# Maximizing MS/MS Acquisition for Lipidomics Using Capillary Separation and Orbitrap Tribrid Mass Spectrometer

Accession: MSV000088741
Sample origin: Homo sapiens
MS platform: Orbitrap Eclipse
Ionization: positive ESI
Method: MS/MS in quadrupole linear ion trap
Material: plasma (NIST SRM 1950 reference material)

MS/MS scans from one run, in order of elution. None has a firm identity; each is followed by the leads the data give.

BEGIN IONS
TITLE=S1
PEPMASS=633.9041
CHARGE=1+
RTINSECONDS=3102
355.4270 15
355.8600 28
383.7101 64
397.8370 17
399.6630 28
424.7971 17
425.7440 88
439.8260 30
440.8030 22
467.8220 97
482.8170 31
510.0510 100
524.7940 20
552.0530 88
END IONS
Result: Likely inorganic or metal-containing ion.

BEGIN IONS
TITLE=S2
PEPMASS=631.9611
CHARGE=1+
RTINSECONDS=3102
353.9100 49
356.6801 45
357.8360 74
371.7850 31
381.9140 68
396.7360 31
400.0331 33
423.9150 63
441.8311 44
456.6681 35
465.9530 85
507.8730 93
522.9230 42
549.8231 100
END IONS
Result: Likely inorganic or metal-containing ion.

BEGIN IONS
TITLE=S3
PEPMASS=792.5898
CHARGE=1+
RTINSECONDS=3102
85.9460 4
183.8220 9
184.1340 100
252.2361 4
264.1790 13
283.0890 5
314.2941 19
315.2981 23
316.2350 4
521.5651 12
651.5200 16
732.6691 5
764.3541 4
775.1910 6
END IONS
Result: Best ion formula, uncertain: C46H83NO7P+.

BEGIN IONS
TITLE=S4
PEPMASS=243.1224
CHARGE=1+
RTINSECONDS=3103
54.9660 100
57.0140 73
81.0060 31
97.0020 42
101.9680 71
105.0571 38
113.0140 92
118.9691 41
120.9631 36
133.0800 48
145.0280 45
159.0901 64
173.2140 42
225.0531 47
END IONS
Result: Best ion formula, uncertain: C12H19O5+. This ion alone may not settle the call. Much of the strong signal is not assigned to this ion.

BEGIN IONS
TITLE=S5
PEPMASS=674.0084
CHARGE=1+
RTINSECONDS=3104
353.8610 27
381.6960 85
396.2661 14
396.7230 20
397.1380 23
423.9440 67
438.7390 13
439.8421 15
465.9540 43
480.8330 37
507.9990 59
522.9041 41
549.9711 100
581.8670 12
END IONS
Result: Likely inorganic or metal-containing ion.

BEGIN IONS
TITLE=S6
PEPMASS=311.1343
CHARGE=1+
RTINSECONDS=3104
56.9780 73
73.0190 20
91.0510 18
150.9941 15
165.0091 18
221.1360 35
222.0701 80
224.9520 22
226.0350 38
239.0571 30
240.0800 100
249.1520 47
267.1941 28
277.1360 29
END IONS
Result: Likely siloxane background ion. A better scan would help confirm this.

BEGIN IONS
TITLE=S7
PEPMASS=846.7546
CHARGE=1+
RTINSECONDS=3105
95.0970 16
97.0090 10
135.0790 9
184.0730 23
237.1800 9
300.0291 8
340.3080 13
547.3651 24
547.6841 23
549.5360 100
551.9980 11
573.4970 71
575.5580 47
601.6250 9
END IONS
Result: Best ion formula, uncertain: C53H100NO6+.

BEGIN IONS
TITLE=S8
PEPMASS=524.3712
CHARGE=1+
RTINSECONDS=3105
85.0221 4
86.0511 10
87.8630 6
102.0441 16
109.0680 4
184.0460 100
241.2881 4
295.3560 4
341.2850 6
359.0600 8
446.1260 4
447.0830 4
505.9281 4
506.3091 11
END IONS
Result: Best ion formula, uncertain: C26H55NO7P+.

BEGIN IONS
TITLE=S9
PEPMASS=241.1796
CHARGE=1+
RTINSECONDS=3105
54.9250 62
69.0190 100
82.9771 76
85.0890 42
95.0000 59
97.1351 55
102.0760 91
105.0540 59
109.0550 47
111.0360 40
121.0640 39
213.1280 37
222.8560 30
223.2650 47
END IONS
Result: No confident match or formula.

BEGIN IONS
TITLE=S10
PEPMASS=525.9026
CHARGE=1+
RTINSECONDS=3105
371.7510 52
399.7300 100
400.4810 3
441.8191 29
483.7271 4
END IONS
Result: Likely inorganic or metal-containing ion.

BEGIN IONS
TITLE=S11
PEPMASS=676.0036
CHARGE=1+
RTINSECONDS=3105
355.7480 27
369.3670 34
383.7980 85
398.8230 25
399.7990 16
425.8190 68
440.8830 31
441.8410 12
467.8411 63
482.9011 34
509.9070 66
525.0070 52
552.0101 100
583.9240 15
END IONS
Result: Likely inorganic or metal-containing ion.

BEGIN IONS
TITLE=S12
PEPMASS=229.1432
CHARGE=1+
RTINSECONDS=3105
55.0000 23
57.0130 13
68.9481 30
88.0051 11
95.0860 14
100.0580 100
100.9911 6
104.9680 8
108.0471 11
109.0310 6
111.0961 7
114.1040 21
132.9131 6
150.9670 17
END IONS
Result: Best ion formula, uncertain: C12H21O4+. This ion alone may not settle the call. Much of the strong signal is not assigned to this ion.

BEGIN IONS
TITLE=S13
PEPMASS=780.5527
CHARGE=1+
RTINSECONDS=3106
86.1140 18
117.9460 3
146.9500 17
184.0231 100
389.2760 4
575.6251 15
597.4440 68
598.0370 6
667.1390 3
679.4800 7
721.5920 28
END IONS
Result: Tentatively the lipid PC 36:5 (C44H79NO8P, [M]+).

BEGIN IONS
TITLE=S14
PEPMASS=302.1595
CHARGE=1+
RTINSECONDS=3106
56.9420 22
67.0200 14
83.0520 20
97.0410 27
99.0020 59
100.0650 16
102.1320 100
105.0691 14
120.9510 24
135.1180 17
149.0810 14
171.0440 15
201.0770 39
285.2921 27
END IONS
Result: The ion is C14H24NO6+. A better scan would help confirm this. Much of the strong signal is not assigned to this ion.

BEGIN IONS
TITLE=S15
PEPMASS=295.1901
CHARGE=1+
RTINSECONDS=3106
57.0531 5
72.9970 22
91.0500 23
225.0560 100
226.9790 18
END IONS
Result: Likely siloxane background ion. A better scan would help confirm this.

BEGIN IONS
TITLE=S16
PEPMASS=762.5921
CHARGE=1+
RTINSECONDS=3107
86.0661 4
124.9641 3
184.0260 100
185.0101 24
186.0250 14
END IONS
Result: Best ion formula, uncertain: C42H83NO8P+. What was isolated is the M+2 isotope of that ion.

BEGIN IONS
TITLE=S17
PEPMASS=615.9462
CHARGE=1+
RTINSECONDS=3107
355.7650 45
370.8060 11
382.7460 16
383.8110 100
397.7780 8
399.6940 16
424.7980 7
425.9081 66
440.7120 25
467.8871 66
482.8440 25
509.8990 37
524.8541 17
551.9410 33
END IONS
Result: Likely inorganic or metal-containing ion.

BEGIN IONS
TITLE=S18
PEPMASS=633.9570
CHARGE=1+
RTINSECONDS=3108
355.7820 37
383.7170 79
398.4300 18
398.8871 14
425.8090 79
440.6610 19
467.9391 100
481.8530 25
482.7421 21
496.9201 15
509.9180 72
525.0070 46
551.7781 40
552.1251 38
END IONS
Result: Likely inorganic or metal-containing ion.

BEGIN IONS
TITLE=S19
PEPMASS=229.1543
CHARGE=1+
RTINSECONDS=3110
54.9510 13
56.9880 6
68.9930 29
71.0110 4
83.1110 7
88.0190 13
95.0860 7 C7H11+ (C4H10N2O3 lost)
100.0270 100
107.9971 4
109.0500 7
114.1541 19
115.0880 11
159.0660 4
173.1101 4
END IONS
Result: Best ion formula, uncertain: C11H21N2O3+. A better scan would help confirm this.

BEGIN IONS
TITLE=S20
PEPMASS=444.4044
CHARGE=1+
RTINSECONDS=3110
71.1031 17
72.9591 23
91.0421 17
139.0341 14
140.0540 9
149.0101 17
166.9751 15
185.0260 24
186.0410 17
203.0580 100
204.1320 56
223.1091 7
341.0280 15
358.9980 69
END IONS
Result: Best ion formula, uncertain: C26H54NO4+. Much of the strong signal is not assigned to this ion.

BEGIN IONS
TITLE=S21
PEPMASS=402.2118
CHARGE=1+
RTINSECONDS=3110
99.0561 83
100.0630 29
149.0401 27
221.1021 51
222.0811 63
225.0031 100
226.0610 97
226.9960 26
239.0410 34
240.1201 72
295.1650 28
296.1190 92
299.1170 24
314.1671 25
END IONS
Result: Likely siloxane background ion. A better scan would help confirm this.

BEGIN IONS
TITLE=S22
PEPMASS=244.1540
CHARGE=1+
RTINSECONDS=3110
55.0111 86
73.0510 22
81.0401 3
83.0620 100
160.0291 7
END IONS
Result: Best ion formula, uncertain: C12H22NO4+. A better scan would help confirm this. Much of the strong signal is not assigned to this ion.

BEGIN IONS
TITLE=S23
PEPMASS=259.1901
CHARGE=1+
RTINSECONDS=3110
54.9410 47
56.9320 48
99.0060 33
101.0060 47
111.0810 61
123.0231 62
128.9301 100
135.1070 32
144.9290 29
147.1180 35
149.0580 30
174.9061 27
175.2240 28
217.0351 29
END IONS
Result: Best ion formula, uncertain: C14H27O4+. A better scan would help confirm this. Much of the strong signal is not assigned to this ion.

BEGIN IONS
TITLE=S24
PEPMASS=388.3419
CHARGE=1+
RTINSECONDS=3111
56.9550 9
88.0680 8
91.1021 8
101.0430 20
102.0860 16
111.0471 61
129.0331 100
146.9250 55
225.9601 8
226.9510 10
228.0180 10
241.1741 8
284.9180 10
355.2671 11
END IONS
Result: Best ion formula, uncertain: C22H46NO4+. Much of the strong signal is not assigned to this ion.

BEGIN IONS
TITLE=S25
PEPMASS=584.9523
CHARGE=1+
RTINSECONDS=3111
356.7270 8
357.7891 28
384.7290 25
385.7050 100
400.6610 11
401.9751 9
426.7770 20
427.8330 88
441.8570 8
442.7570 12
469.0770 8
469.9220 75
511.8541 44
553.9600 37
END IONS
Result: Likely inorganic or metal-containing ion.

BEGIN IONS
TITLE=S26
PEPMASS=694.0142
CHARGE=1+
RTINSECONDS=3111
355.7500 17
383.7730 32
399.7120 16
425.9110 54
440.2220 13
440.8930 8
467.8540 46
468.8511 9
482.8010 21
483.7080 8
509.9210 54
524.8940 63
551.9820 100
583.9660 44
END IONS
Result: Likely inorganic or metal-containing ion.

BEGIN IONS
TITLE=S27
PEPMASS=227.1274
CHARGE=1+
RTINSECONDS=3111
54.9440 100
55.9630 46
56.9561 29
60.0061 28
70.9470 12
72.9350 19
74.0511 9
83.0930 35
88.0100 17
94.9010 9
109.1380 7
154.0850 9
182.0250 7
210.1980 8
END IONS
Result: Best ion formula, uncertain: C12H19O4+. A better scan would help confirm this. Much of the strong signal is not assigned to this ion.

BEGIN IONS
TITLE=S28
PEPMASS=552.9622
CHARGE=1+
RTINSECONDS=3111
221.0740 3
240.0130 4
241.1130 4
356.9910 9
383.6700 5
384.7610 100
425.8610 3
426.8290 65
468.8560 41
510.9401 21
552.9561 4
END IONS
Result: Likely inorganic or metal-containing ion.

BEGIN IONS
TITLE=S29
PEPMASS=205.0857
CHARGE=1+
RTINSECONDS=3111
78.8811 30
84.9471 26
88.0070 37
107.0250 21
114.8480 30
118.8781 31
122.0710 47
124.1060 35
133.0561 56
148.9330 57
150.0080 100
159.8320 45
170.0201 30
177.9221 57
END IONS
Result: Unassigned.
